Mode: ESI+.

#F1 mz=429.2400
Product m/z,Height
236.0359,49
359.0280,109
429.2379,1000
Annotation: Likely siloxane background ion. A better scan would help confirm this. Elutes at 274 s. CE 21.

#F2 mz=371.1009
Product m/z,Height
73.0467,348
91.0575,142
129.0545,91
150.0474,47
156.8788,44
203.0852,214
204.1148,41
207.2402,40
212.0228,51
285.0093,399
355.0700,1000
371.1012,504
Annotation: Likely siloxane background ion. Elutes at 273 s. CE 21.

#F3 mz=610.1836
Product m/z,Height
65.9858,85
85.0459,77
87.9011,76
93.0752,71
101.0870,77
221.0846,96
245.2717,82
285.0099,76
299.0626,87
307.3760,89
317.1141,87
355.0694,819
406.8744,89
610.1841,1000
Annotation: Likely siloxane background ion. A better scan would help confirm this. Elutes at 270 s. CE 21.

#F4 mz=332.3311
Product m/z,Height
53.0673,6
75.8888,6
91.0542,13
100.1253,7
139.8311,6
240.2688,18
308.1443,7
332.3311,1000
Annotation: [M]+ of C23H42N; a weak lead is Benzyl-dimethyl-tetradecylammonium, CCCCCCCCCCCCCC[N+](C)(C)Cc1ccccc1 or something close to it. Class: Benzene and substituted derivatives. Elutes at 269 s. CE 21.
Chance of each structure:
Benzyl-dimethyl-tetradecylammonium, CCCCCCCCCCCCCC[N+](C)(C)Cc1ccccc1 as [M]+, p=0.61
N-benzylhexadecan-1-amine, CCCCCCCCCCCCCCCCNCc1ccccc1 as [M+H]+, p=0.07
N-benzyl-14-methylpentadecan-1-amine, CC(C)CCCCCCCCCCCCCNCc1ccccc1 as [M+H]+, p=0.06
none of these, p=0.26
Fragment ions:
332.3311 C23H42N+ precursor
240.2688 C16H34N+ (loss of C7H8)
91.0542 C7H7+

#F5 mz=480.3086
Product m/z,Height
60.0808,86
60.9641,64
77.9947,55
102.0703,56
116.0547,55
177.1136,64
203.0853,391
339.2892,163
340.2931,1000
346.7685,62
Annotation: Ion formula probably C23H47NO7P+. Elutes at 274 s. CE 21.

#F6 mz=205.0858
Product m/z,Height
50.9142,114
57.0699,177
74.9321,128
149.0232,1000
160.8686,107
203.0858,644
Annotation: Composition C12H13O3+; not identified further. Elutes at 269 s. CE 21.
Chance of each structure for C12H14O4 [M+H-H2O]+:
Diethyl phthalate, CCOC(=O)c1ccccc1C(=O)OCC, p=0.30
Monobutyl phthalate, CCCCOC(=O)c1ccccc1C(=O)O, p=0.06
none of these, p=0.64
Fragment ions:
149.0232 C8H5O3+ (loss of C4H8)
57.0699 C4H9+ (loss of C8H4O3)

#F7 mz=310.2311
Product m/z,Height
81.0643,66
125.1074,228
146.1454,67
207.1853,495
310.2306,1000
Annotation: Ion formula probably C17H32N3S+. Elutes at 269 s. CE 21.
Chance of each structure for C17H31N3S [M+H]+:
N,N'-dicyclohexylthiomorpholine-4-carboximidamide, C1CCC(N=C(NC2CCCCC2)N2CCSCC2)CC1, p=0.28
none of these, p=0.72
Fragment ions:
310.2306 C17H32N3S+ precursor
207.1853 C13H23N2+ (loss of C4H9NS)
125.1074 C7H13N2+ (loss of C10H19NS)

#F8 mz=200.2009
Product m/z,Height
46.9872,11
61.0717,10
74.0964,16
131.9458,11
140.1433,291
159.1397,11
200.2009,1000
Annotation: Likely formula C12H25NO ([M+H]+, ion C12H26NO+). Elutes at 274 s. CE 21.
Fragment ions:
200.2009 C12H26NO+ precursor
140.1433 C9H18N+ (loss of C3H8O)
74.0964 C4H12N+ (loss of C8H14O)

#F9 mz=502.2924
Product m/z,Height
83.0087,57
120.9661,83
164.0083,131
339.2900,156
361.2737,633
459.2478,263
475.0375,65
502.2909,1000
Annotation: Likely formula C23H46NO7P ([M+Na]+, ion C23H46NNaO7P+). Elutes at 271 s. CE 21.
Fragment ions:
502.2909 C23H46NNaO7P+ precursor
459.2478 C21H41NaO7P+ (loss of C2H5N)
339.2900 C21H39O3+ (loss of C2H7NNaO4P)
164.0083 C2H8NNaO4P+

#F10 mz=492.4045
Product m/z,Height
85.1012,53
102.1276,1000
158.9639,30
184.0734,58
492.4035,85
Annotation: [M+H]+ of C30H53NO4; a weak lead is CCCCCCNC(=O)CCC(C)C1CCC2C3C(O)CC4CC(O)CCC4(C)C3CC(O)C12C or something close to it. Elutes at 274 s. CE 21.
Chance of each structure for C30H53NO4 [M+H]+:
CCCCCCNC(=O)CCC(C)C1CCC2C3C(O)CC4CC(O)CCC4(C)C3CC(O)C12C, p=0.24
CCCCCCNC(=O)CCC(C)C1CCC2C3C(O)C(O)C4CC(O)CCC4(C)C3CCC12C (in silico), p=0.04
none of these, p=0.72
Fragment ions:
492.4035 C30H54NO4+ precursor
102.1276 C6H16N+
85.1012 C6H13+

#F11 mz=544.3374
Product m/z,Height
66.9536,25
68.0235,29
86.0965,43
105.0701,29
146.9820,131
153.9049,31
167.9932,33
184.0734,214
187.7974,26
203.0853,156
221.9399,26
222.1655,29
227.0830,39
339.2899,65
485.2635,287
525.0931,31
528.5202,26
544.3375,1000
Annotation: Likely the lipid LPC 18:1 (C26H52NO7P, [M+Na]+). Elutes at 273 s. CE 21.
Fragment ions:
544.3375 C26H52NNaO7P+ precursor
485.2635 C23H43NaO7P+ (loss of C3H9N)
339.2899 C21H39O3+
203.0853 C16H11+
146.9820 C2H5NaO4P+
105.0701 C8H9+
86.0965 C5H12N+

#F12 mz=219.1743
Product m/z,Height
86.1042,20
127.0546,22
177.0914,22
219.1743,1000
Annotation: Ion formula probably C15H23O+. Elutes at 271 s. CE 21.

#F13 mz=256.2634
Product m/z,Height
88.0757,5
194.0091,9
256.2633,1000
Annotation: Ion formula probably C16H34NO+. A better scan would help confirm this. Elutes at 272 s. CE 21.

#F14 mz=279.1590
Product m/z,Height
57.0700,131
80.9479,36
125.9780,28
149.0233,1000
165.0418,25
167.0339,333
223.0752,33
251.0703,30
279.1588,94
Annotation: [M+H]+ of C16H22O4; best candidate, uncertain: MEHP, CCCCC(CC)COC(=O)c1ccccc1C(=O)O. Class: Benzene and substituted derivatives. Elutes at 273 s. CE 21.
Chance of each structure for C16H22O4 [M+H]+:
MEHP, CCCCC(CC)COC(=O)c1ccccc1C(=O)O, p=0.66
Octyl hydrogen phthalate, CCCCCCCCOC(=O)c1ccccc1C(=O)O, p=0.04
none of these, p=0.30
Fragment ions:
279.1588 C16H23O4+ precursor
167.0339 C8H7O4+ (loss of C8H16)
149.0233 C8H5O3+ (loss of C8H18O)
57.0700 C4H9+

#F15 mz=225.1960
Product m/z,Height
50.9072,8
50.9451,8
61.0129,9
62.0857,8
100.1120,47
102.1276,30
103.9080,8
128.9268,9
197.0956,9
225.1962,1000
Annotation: [M+H]+ of C13H24N2O; best candidate, uncertain: Dicyclohexylurea, O=C(NC1CCCCC1)NC1CCCCC1. Elutes at 274 s. CE 21.
Chance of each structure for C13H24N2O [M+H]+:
Dicyclohexylurea, O=C(NC1CCCCC1)NC1CCCCC1, p=0.53
none of these, p=0.47
Fragment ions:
225.1962 C13H25N2O+ precursor
102.1276 C6H16N+ (loss of C7H9NO)
100.1120 C6H14N+ (loss of C7H11NO)

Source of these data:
Source: Homo sapiens; human cytomegalovirus
Instrument: Thermo Orbitrap Exploris 240
Study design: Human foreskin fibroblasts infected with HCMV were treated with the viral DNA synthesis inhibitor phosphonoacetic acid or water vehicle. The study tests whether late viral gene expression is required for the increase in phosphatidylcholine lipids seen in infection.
Method: positive mode, reversed phase C18
Material: cultured primary fibroblast cells
Dose: 100 ug/mL
Time: 72 hours post infection
Strain: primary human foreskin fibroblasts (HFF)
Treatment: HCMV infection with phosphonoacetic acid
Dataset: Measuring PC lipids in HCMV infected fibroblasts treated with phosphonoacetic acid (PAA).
